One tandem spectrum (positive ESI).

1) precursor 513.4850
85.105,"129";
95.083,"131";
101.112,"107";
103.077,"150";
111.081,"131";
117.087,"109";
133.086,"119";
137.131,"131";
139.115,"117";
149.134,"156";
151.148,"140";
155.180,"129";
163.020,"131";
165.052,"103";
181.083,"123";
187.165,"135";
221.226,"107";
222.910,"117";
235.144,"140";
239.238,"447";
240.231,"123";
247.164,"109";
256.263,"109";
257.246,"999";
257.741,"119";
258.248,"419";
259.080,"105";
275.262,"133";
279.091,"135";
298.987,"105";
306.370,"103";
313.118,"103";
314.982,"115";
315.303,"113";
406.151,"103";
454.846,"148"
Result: Possibly a dimer of the ion at 257.246. Fragments with one fitting formula: 155.180 C11H23+, 151.148 C11H19+. It comes off at 9.0 min.

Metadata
Organism or sample type: Mus musculus
Mass spectrometer: maXis
Preparation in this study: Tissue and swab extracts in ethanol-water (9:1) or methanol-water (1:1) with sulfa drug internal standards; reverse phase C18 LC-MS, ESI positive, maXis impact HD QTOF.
Sample metadata: method: extraction ethanol-water (9:1); C18 positive ESI; genotype: specific pathogen free; health: healthy; extract: ethanol-water (9:1); sex: female
Data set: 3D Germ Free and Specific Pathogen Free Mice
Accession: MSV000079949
